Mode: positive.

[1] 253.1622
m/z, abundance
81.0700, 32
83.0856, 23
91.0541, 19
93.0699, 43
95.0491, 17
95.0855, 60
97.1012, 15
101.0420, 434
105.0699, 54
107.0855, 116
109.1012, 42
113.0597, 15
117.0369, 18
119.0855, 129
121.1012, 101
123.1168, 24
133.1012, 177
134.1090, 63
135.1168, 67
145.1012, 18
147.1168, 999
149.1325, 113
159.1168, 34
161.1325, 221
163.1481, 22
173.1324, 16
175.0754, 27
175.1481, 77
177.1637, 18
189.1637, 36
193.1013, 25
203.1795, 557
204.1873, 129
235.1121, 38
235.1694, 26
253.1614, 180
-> Ion formula probably C15H25OS+. Observed at 595 s.
Peaks: 253.1614 precursor; 204.1873 C15H24+•; 203.1795 C15H23+; 175.1481 C13H19+; 161.1325 C12H17+; 149.1325 C11H17+; 147.1168 C11H15+; 135.1168 C10H15+; 133.1012 C10H13+; 119.0855 C9H11+; 109.1012 C8H13+; 107.0855 C8H11+; 105.0699 C8H9+; 101.0420 C5H9S+; 95.0855 C7H11+; 93.0699 C7H9+

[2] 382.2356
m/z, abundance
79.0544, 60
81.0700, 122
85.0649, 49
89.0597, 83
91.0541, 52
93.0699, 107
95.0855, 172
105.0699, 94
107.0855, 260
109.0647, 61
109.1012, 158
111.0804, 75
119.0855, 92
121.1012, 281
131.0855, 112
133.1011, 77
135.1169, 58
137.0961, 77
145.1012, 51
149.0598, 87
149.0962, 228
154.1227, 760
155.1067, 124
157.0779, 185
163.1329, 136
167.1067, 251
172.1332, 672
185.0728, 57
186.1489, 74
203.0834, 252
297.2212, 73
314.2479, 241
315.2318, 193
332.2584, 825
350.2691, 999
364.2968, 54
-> By mass alone: 172.1332 C9H18NO2+, 167.1067 C10H15O2+, 163.1329 C8H19O3+, 155.1067 C9H15O2+, 154.1227 C9H16NO+, 149.0962 C10H13O+, 145.1012 C11H13+, 137.0961 C9H13O+, 135.1169 C10H15+, 133.1011 C10H13+, 131.0855 C10H11+, 119.0855 C9H11+, 111.0804 C7H11O+, 109.1012 C8H13+, 109.0647 C7H9O+, 107.0855 C8H11+, 105.0699 C8H9+, 95.0855 C7H11+, 93.0699 C7H9+, 91.0541 C7H7+, 89.0597 C4H9O2+, 81.0700 C6H9+, 79.0544 C6H7+. Observed at 604 s.

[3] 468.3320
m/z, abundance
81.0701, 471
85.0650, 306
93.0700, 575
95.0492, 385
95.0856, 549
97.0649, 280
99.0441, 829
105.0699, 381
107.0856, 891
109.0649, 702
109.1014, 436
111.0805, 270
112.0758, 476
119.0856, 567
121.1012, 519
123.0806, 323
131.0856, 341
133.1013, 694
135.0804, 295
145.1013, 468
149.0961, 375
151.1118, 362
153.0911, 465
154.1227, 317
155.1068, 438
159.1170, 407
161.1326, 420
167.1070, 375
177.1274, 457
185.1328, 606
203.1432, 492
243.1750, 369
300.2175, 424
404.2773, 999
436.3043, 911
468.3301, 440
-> Ion formula probably C26H46NO6+. Observed at 606 s.
Peaks: 468.3301 precursor; 300.2175 C16H30NO4+; 243.1750 C17H23O+; 203.1432 C14H19O+; 185.1328 C14H17+; 177.1274 C12H17O+; 167.1070 C10H15O2+; 161.1326 C12H17+; 159.1170 C12H15+; 155.1068 C9H15O2+; 154.1227 C9H16NO+; 153.0911 C9H13O2+; 151.1118 C10H15O+; 149.0961 C10H13O+; 145.1013 C11H13+; 135.0804 C9H11O+; 133.1013 C10H13+; 131.0856 C10H11+; 123.0806 C8H11O+; 119.0856 C9H11+; 112.0758 C6H10NO+; 111.0805 C7H11O+; 109.1014 C8H13+; 109.0649 C7H9O+; 107.0856 C8H11+; 105.0699 C8H9+; 99.0441 C5H7O2+; 97.0649 C6H9O+; 95.0856 C7H11+; 95.0492 C6H7O+; 93.0700 C7H9+; 85.0650 C5H9O+; 81.0701 C6H9+

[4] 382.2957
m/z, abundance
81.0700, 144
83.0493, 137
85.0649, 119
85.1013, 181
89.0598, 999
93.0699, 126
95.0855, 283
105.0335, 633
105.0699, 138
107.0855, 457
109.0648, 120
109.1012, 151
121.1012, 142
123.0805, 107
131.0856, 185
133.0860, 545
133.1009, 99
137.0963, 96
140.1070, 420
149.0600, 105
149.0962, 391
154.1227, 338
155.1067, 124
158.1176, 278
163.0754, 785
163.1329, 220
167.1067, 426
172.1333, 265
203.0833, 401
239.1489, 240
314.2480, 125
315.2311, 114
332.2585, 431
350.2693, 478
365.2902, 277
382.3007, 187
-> Ion formula probably C22H40NO4+. Observed at 608 s.
Peaks: 350.2693 C21H36NO3+; 332.2585 C21H34NO2+; 315.2311 C21H31O2+; 314.2480 C21H32NO+; 172.1333 C9H18NO2+; 167.1067 C10H15O2+; 163.1329 C8H19O3+; 163.0754 C10H11O2+; 158.1176 C8H16NO2+; 155.1067 C9H15O2+; 154.1227 C9H16NO+; 149.0962 C10H13O+; 149.0600 C9H9O2+; 140.1070 C8H14NO+; 137.0963 C9H13O+; 133.1009 C10H13+; 131.0856 C10H11+; 123.0805 C8H11O+; 109.1012 C8H13+; 109.0648 C7H9O+; 107.0855 C8H11+; 105.0699 C8H9+; 105.0335 C7H5O+; 95.0855 C7H11+; 93.0699 C7H9+; 85.1013 C6H13+; 85.0649 C5H9O+; 83.0493 C5H7O+; 81.0700 C6H9+

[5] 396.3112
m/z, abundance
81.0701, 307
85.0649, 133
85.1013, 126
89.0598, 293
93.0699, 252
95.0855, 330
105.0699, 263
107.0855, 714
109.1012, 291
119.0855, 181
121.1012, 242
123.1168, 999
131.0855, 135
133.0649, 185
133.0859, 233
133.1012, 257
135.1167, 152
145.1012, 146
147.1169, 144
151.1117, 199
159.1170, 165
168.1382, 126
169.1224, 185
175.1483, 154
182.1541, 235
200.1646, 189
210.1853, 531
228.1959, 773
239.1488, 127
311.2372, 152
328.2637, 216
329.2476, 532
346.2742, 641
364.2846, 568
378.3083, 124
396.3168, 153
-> Ion formula probably C23H42NO4+. Observed at 612 s.
Peaks: 364.2846 C22H38NO3+; 346.2742 C22H36NO2+; 329.2476 C22H33O2+; 328.2637 C22H34NO+; 311.2372 C22H31O+; 228.1959 C13H26NO2+; 210.1853 C13H24NO+; 200.1646 C11H22NO2+; 182.1541 C11H20NO+; 175.1483 C13H19+; 169.1224 C10H17O2+; 168.1382 C10H18NO+; 159.1170 C12H15+; 151.1117 C10H15O+; 147.1169 C11H15+; 145.1012 C11H13+; 135.1167 C10H15+; 133.1012 C10H13+; 133.0649 C9H9O+; 131.0855 C10H11+; 123.1168 C9H15+; 119.0855 C9H11+; 109.1012 C8H13+; 107.0855 C8H11+; 105.0699 C8H9+; 95.0855 C7H11+; 93.0699 C7H9+; 85.1013 C6H13+; 85.0649 C5H9O+; 81.0701 C6H9+

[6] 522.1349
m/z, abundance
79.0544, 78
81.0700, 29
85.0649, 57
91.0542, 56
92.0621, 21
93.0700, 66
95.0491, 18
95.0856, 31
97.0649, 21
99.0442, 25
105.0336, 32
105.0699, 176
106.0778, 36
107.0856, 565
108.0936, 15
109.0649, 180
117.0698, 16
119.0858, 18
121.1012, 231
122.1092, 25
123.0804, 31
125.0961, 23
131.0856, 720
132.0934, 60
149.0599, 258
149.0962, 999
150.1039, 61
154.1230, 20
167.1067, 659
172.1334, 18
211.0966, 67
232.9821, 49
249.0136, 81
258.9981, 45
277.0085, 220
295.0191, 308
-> Tentative formulas, best first: C18H30NNaO13P+ (100% of fragment height). By mass alone: 167.1067 C10H15O2+, 149.0962 C10H13O+, 131.0856 C10H11+, 109.0649 C7H9O+, 107.0856 C8H11+, 105.0699 C8H9+, 93.0700 C7H9+, 91.0542 C7H7+, 85.0649 C5H9O+, 79.0544 C6H7+. Observed at 613 s.

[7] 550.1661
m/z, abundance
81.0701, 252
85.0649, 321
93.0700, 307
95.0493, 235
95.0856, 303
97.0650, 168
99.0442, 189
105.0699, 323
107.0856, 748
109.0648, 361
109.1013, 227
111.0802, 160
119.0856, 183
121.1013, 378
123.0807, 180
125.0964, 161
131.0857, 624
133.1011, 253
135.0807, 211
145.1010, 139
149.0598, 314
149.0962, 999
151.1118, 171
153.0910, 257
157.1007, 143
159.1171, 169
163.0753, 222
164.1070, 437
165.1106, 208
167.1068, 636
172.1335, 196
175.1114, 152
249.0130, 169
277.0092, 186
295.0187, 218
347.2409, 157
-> By mass alone: 172.1335 C9H18NO2+, 167.1068 C10H15O2+, 164.1070 C10H14NO+, 159.1171 C12H15+, 153.0910 C9H13O2+, 151.1118 C10H15O+, 149.0962 C10H13O+, 145.1010 C11H13+, 135.0807 C9H11O+, 133.1011 C10H13+, 131.0857 C10H11+, 125.0964 C8H13O+, 123.0807 C8H11O+, 119.0856 C9H11+, 111.0802 C7H11O+, 109.1013 C8H13+, 109.0648 C7H9O+, 107.0856 C8H11+, 105.0699 C8H9+, 99.0442 C5H7O2+, 97.0650 C6H9O+, 95.0856 C7H11+, 95.0493 C6H7O+, 93.0700 C7H9+, 85.0649 C5H9O+, 81.0701 C6H9+. Observed at 613 s.

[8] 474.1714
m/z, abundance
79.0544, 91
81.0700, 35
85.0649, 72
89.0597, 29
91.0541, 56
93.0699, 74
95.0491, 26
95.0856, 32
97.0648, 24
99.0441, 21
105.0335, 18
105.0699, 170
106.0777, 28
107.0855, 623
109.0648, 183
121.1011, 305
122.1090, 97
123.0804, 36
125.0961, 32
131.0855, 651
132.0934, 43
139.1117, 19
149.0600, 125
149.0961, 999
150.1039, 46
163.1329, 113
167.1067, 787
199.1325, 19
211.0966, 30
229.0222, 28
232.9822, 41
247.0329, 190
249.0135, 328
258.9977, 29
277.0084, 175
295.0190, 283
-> By mass alone: 167.1067 C10H15O2+, 163.1329 C8H19O3+, 149.0961 C10H13O+, 131.0855 C10H11+, 109.0648 C7H9O+, 107.0855 C8H11+, 105.0699 C8H9+, 93.0699 C7H9+, 91.0541 C7H7+, 85.0649 C5H9O+, 79.0544 C6H7+. Observed at 614 s.

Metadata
Source given for the study: environmental samples
Mass spectrometer: Q Exactive
Study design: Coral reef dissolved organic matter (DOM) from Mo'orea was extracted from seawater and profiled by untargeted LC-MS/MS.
Material: seawater DOM (PPL extract)
Setting: coral reef, Mo'orea
Method: Q Exactive LC-MS/MS, PPL extract
Title: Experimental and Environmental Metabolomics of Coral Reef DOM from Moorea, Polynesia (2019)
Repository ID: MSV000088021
